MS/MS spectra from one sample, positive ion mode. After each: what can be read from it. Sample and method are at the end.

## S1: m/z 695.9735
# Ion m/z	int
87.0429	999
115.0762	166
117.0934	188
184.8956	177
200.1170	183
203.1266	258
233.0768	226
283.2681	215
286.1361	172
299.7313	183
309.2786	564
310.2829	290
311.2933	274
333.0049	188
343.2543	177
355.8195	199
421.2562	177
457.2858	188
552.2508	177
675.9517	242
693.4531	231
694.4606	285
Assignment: Low-mass fragments fit 115.0762 C6H11O2+. It comes off at 498 s.

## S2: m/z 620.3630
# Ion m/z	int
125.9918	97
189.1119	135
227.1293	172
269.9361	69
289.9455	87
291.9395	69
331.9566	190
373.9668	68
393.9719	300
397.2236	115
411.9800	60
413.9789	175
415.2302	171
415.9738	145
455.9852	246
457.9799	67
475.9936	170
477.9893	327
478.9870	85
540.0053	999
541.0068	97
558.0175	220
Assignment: Composition C30H54NO12+; not identified further. A better scan would help confirm this. Much of the strong signal is not assigned to this ion. It comes off at 316 s.

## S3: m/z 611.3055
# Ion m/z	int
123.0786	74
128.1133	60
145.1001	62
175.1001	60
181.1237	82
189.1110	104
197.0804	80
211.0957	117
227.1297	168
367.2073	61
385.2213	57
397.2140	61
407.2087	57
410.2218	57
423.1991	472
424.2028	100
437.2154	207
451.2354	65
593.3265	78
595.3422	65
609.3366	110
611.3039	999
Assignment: Composition C29H48NaO12+; not identified further. A better scan would help confirm this. It comes off at 305 s.

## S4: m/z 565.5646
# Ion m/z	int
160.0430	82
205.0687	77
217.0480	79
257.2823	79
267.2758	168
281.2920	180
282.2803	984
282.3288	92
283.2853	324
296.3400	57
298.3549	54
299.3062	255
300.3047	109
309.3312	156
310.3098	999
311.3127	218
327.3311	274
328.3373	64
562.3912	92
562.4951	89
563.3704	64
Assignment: [M+H]+ of C36H72N2O2; probably N-[2-(hexadecanoylamino)ethyl]octadecanamide, CCCCCCCCCCCCCCCCCC(=O)NCCNC(=O)CCCCCCCCCCCCCCC or a near isomer. Class: Fatty Acyls. A better scan would help confirm this. It comes off at 481 s.
Assigned peaks: 310.3098 C20H40NO+ | 299.3062 C18H39N2O+ | 282.2803 C18H36NO+ | 257.2823 C17H37O+
Ranked candidates for C36H72N2O2 [M+H]+: N-[2-(hexadecanoylamino)ethyl]octadecanamide, CCCCCCCCCCCCCCCCCC(=O)NCCNC(=O)CCCCCCCCCCCCCCC 0.72 | not listed 0.28

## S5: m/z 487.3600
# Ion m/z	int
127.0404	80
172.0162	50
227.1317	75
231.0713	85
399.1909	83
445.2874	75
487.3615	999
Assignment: Composition C25H52NaO7+; not identified further. This ion alone may not settle the call. It comes off at 410 s.

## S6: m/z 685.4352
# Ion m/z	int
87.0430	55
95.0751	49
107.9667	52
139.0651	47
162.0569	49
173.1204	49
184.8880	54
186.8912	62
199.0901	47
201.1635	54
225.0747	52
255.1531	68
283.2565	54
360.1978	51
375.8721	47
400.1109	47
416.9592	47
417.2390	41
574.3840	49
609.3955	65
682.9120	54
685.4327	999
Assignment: Composition C42H63NaO4P+; not identified further. This ion alone may not settle the call. It comes off at 499 s.

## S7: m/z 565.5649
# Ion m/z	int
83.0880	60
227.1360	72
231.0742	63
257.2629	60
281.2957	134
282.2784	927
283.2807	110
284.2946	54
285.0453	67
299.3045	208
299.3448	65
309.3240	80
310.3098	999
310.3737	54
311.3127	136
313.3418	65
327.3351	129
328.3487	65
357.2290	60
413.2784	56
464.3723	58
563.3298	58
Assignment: [M+H]+ of C36H72N2O2; probably N-[2-(hexadecanoylamino)ethyl]octadecanamide, CCCCCCCCCCCCCCCCCC(=O)NCCNC(=O)CCCCCCCCCCCCCCC or a near isomer. A better scan would help confirm this. It comes off at 475 s.
Assigned peaks: 327.3351 C20H43N2O+ | 310.3098 C20H40NO+ | 299.3045 C18H39N2O+ | 284.2946 C18H38NO+ | 282.2784 C18H36NO+ | 281.2957 C18H37N2+
Ranked candidates for C36H72N2O2 [M+H]+: N-[2-(hexadecanoylamino)ethyl]octadecanamide, CCCCCCCCCCCCCCCCCC(=O)NCCNC(=O)CCCCCCCCCCCCCCC 0.72 | not listed 0.28

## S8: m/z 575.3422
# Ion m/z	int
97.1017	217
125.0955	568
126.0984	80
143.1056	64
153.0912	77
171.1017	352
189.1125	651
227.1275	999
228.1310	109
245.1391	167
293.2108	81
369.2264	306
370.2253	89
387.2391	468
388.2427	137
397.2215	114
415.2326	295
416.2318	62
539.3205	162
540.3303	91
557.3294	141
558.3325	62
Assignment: Tentative composition C29H51O11+. It comes off at 309 s.
Assigned peaks: 557.3294 C29H49O10+ loss of H2O | 539.3205 C29H47O9+ loss of 2 H2O | 415.2326 C21H35O8+ | 397.2215 C21H33O7+ | 387.2391 C20H35O7+ | 369.2264 C20H33O6+ | 293.2108 C18H29O3+ | 245.1391 C12H21O5+ | 227.1275 C12H19O4+ | 189.1125 C9H17O4+ | 171.1017 C9H15O3+ | 153.0912 C9H13O2+ | 125.0955 C8H13O+ | 97.1017 C7H13+

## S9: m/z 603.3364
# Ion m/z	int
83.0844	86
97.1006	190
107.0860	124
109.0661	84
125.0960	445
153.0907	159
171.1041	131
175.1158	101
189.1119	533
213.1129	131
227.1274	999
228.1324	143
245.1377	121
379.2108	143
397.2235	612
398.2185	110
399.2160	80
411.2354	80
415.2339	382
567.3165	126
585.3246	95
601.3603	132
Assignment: Tentative composition C30H51O12+. It comes off at 316 s.
Assigned peaks: 585.3246 C30H49O11+ loss of H2O | 567.3165 C30H47O10+ loss of 2 H2O | 415.2339 C21H35O8+ | 411.2354 C22H35O7+ | 397.2235 C21H33O7+ | 379.2108 C21H31O6+ | 245.1377 C12H21O5+ | 227.1274 C12H19O4+ | 213.1129 C11H17O4+ | 189.1119 C9H17O4+ | 153.0907 C9H13O2+ | 125.0960 C8H13O+ | 107.0860 C8H11+ | 97.1006 C7H13+

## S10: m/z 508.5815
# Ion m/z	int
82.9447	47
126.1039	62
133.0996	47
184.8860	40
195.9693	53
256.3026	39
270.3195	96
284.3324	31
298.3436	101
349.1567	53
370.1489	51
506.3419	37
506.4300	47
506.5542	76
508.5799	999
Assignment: Tentative composition C35H74N+. It comes off at 498 s.

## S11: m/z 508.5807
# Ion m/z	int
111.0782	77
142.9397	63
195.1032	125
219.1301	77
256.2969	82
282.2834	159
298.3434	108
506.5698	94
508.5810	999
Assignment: Tentative composition C35H74N+. It comes off at 488 s.

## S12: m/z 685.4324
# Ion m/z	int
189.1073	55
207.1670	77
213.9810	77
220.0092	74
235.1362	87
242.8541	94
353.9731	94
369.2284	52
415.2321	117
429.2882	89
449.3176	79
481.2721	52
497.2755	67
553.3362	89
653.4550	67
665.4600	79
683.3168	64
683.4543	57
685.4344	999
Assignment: Tentative composition C42H63NaO4P+. This ion alone may not settle the call. It comes off at 493 s.

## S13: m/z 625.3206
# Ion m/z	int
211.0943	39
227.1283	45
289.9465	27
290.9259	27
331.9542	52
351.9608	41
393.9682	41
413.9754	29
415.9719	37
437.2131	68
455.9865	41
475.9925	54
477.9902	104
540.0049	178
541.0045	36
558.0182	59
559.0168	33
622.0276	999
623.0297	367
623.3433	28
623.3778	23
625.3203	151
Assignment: Composition C30H50NaO12+; not identified further. This ion alone may not settle the call. Much of the strong signal is not assigned to this ion. It comes off at 317 s.

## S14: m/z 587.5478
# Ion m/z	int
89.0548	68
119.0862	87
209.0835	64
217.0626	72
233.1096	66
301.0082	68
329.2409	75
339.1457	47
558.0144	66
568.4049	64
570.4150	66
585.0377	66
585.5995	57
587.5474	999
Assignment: Composition C36H72N2NaO2+; not identified further. This ion alone may not settle the call. It comes off at 487 s.

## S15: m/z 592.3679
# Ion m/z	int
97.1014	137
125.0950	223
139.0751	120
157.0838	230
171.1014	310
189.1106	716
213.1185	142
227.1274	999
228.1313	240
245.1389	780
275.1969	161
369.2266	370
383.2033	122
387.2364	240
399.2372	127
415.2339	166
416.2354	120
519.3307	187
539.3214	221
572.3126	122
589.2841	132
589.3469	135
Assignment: Composition C29H54NO11+; not identified further. A better scan would help confirm this. It comes off at 310 s.

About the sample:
Organism: Homo sapiens
Acquired on: maXis
Time: clinic visit
Extract: methanol 100%
Material: face skin swab
Side: Left
Method: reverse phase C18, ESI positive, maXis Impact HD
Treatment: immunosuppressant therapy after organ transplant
Clinical group: transplant recipients, chronic illness
Dataset: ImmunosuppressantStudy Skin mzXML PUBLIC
